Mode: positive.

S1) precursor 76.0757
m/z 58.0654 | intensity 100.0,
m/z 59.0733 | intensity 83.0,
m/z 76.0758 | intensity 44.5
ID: [M+H]+ of C3H9NO, probably Trimethylamine N-oxide, C[N+](C)(C)[O-]. Confidence 0.77. RT = 10.2 min.
Peak assignments: 58.0654 C3H8N+ loss of H2O; 76.0758 C3H10NO+ (precursor)
Structure candidates for C3H9NO [M+H]+, most likely first: Trimethylamine N-oxide, C[N+](C)(C)[O-] 77%; none of these 23%

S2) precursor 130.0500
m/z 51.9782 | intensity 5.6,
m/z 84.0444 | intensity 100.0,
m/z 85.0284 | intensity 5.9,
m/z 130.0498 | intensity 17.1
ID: Ion formula C5H8NO3+; adduct and structure open. Confidence 1.00. RT = 10.8 min.
Peak assignments: 84.0444 C4H6NO+ loss of CH2O2; 85.0284 C4H5O2+ loss of CH3NO; 130.0498 C5H8NO3+ (precursor)
Structure candidates, most likely first: glutamic acid, NC(CCC(=O)O)C(=O)O as [M+H-H2O]+ 27%; Pyroglutamic acid, O=C1CCC(C(=O)O)N1 as [M+H]+ 3%; none of these 70%

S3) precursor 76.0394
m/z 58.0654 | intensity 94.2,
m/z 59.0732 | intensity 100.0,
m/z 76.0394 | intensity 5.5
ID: Ion formula C2H6NO2+; adduct and structure open. Some main peaks are unassigned, so the spectrum may be mixed. RT = 10.2 min

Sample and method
MS platform: Q Exactive HF
Preparation in this study: Untargeted LC-MS on Q Exactive HF with data-dependent acquisition, reversed-phase and HILIC, positive mode.
This injection: method: HILIC, positive mode, DDA; run type: pooled QC
Study: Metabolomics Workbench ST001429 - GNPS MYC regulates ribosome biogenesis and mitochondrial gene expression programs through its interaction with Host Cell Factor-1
